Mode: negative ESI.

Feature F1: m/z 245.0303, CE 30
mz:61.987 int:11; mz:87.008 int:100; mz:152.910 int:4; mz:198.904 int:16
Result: Best ion formula, uncertain: C9H9O8-. Retention time: 176 s.
Annotated peaks: 87.008 C3H3O3-

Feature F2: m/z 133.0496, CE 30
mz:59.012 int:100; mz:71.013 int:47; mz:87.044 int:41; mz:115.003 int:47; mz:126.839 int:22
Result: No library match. Formula: undetermined. Losses from the precursor: CH2O2 to 87.044. Fragments with one fitting formula: 87.044 C4H7O2-, 71.013 C3H3O2-, 59.012 C2H3O2-. The spectrum may be mixed. Retention time: 213 s.

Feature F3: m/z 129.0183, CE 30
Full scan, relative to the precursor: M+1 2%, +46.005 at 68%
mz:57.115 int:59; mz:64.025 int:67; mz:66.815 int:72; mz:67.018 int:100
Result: Composition C5H5O4-; not identified further. This scan alone may not settle the call. Retention time: 215 s.

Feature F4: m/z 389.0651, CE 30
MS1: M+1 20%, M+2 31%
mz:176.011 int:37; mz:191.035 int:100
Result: Likely Scopolin, COc1cc2ccc(=O)oc2cc1OC1OC(CO)C(O)C(O)C1O or a close isomer (C16H18O9, [M+Cl]-). Likely class: Coumarins and derivatives. Retention time: 225 s.
Annotated peaks: 191.035 C10H7O4-
Possible structures for C16H18O9 [M+Cl]- (probability): Magnolioside, COc1cc2oc(=O)ccc2cc1OC1OC(CO)C(O)C(O)C1O (0.22) | Scopolin, COc1cc2ccc(=O)oc2cc1OC1OC(CO)C(O)C(O)C1O (0.08) | daphnetin 7-O-methyl ether 8-glucoside, COc1ccc2ccc(=O)oc2c1OC1OC(CO)C(O)C(O)C1O (0.03) | none of these (0.67)

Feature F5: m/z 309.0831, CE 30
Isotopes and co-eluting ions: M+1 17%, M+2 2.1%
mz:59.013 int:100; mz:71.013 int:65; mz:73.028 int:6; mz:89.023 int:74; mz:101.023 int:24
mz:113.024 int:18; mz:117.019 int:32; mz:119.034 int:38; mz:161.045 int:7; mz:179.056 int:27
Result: C11H17O10-; most likely C11H18O10 as [M-H]-. No structure assigned. Retention time: 268 s.
Annotated peaks: 59.013 C2H3O2- | 71.013 C3H3O2- | 73.028 C3H5O2- | 89.023 C3H5O3- | 101.023 C4H5O3- | 113.024 C5H5O3- | 117.019 C4H5O4- | 119.034 C4H7O4- | 161.045 C6H9O5- | 179.056 C6H11O6-

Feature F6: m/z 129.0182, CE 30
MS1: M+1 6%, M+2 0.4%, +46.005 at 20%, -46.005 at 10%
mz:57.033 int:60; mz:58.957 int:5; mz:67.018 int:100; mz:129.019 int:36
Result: Composition C5H5O4-; not identified further. This scan alone may not settle the call. Retention time: 283 s.
Annotated peaks: 57.033 C3H5O- loss of C2O3 | 67.018 C4H3O- loss of CH2O3 | 129.019 C5H5O4- (precursor)

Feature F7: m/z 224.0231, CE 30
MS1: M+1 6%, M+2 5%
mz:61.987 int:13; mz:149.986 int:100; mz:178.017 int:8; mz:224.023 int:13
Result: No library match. Formula candidates: C6H10NO6S-, score 0.88. Assuming C6H10NO6S-: main product ions: 178.017 C5H8NO4S-, 149.986 C3H4NO4S-. Retention time: 300 s.

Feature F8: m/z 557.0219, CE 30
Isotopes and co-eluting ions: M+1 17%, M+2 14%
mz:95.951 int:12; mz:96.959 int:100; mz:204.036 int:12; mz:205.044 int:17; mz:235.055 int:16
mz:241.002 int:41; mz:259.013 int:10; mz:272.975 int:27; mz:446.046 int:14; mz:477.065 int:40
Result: Best ion formula, uncertain: C17H21N2O13S3-. Retention time: 311 s.
Annotated peaks: 96.959 HO4S- | 204.036 C6H8N2O6-• | 241.002 C9H7NO5S-• | 446.046 C17H18O12S-•
Possible structures for C17H22N2O13S3 [M-H]- (probability): COn1cc(CC(=NOS(=O)(=O)O)SC2OC(CO)C(O)C(OS(=O)(=O)O)C2O)c2ccccc21 (in silico) (0.15) | none of these (0.85)

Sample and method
Sample origin: Arabidopsis thaliana
Acquired on: Thermo Q Exactive HF hybrid Orbitrap
Material: plant tissue
Method: HILIC amide, negative mode
Title: Arabidopsis Nit1 knockout metabolomics
